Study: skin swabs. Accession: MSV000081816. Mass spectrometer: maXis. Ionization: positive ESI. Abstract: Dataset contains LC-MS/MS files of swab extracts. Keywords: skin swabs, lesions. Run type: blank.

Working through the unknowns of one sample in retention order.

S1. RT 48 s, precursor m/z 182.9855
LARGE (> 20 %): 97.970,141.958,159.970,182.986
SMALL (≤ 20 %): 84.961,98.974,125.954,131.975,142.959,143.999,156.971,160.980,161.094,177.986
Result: Likely inorganic or metal-containing ion.

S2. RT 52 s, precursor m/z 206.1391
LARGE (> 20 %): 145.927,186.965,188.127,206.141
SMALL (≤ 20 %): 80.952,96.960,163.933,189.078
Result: Composition C9H20NO4+; not identified further. A better scan would help confirm this.

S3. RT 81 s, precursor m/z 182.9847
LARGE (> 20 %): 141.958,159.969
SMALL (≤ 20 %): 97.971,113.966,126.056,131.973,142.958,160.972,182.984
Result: Likely inorganic or metal-containing ion.

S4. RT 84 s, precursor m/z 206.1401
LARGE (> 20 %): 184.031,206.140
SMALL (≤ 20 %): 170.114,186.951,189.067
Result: Best ion formula, uncertain: C9H20NO4+. A better scan would help confirm this.

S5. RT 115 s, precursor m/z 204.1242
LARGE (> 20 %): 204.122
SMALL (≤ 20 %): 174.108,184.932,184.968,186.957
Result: Best ion formula, uncertain: C9H18NO4+. Another ion of the same compound would help confirm this.

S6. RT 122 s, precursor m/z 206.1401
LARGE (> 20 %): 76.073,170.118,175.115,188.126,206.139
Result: Composition C9H20NO4+; not identified further.

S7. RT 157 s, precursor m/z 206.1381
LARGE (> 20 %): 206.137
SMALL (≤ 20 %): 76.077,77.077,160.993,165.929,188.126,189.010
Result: [M+H]+ of C9H19NO4; best candidate, uncertain: Dexpanthenol, CC(C)(CO)C(O)C(=O)NCCCO.

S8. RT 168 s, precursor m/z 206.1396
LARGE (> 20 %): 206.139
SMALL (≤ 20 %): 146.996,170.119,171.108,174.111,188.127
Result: Best ion formula, uncertain: C9H20NO4+.
Structure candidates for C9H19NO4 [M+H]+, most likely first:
  Dexpanthenol, CC(C)(CO)C(O)C(=O)NCCCO (0.39)
  CCCC(O)C1NC(CO)C(O)C1O (0.05)
  other (0.56)
Peaks:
  170.119: C9H16NO2+ (loss of 2 H2O)
  174.111: C8H16NO3+ (loss of CH4O)
  188.127: C9H18NO3+ (loss of H2O)
  206.139: C9H20NO4+ precursor

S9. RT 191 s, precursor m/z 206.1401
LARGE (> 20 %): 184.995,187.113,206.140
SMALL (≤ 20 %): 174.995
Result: Composition C9H20NO4+; not identified further. A better scan would help confirm this.

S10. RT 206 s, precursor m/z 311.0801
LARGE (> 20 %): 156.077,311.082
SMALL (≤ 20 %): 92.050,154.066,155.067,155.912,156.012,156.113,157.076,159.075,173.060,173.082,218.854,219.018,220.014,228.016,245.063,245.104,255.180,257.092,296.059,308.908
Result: Likely Sulfadimethoxine, COc1cc(NS(=O)(=O)c2ccc(N)cc2)nc(OC)n1 (C12H14N4O4S, [M+H]+). Likely class: Benzene and substituted derivatives.
Structure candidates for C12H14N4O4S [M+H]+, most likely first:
  Sulfadimethoxine, COc1cc(NS(=O)(=O)c2ccc(N)cc2)nc(OC)n1 (0.81)
  Sulfadoxine, COc1ncnc(NS(=O)(=O)c2ccc(N)cc2)c1OC (0.11)
  sulphamoprine, COc1cc(OC)nc(NS(=O)(=O)c2ccc(N)cc2)n1 (0.05)
  other (0.03)
Peaks:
  92.050: C6H6N+
  156.012: C6H6NO2S+
  156.077: C6H10N3O2+
  157.076: C10H9N2+
  159.075: C6H11N2O3+
  219.018: C5H7N4O4S+ (loss of C7H8)
  245.104: C12H13N4O2+ (loss of H2O2S)
  311.082: C12H15N4O4S+ precursor

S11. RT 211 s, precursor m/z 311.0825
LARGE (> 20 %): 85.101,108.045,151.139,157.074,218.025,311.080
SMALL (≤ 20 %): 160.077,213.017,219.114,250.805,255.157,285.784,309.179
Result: Composition C12H15N4O4S+; not identified further. A better scan would help confirm this.

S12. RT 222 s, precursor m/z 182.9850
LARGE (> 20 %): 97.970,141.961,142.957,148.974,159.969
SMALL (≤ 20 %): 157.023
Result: Probably not a sample metabolite as such: iron adduct ion, FeC5H7N2O2+.

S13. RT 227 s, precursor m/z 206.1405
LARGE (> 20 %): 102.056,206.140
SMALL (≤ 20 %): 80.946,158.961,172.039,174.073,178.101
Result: Composition C9H20NO4+; not identified further. A better scan would help confirm this.

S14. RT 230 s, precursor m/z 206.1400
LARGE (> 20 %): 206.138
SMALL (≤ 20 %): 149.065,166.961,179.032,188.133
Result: Composition C9H20NO4+; not identified further. A better scan would help confirm this.

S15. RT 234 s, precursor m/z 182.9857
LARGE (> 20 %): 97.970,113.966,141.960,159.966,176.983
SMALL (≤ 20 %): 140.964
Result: Likely inorganic or metal-containing ion.

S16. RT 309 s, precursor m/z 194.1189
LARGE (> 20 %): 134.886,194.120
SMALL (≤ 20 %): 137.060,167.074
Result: Best ion formula, uncertain: C11H16NO2+. A better scan would help confirm this.

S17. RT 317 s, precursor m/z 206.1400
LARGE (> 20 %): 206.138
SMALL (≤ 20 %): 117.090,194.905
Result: Composition C9H20NO4+; not identified further. A better scan would help confirm this.
Peaks:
  117.090: C6H13O2+ (loss of C3H7NO2)
  206.138: C9H20NO4+ precursor

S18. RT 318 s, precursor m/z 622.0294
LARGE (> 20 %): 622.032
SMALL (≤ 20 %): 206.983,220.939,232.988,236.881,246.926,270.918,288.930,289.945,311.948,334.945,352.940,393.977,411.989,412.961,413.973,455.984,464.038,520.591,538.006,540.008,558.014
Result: Losses from the precursor: CH2O2 + H2O to 558.014. Formula: undetermined. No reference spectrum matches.

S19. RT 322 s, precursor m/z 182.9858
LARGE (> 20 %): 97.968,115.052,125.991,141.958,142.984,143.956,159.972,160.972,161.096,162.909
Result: Probably not a sample metabolite as such: iron adduct ion, FeC5H7N2O2+.

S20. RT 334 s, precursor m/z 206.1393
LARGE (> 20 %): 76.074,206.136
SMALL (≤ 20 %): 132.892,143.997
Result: Best ion formula, uncertain: C9H20NO4+.

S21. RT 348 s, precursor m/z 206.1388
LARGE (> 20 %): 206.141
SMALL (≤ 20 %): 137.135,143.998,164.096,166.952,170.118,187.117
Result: Composition C9H20NO4+; not identified further. A better scan would help confirm this.

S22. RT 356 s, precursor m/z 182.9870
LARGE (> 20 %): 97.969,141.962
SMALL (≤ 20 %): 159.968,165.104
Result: Probably not a sample metabolite as such: iron adduct ion, FeC5H7N2O2+.
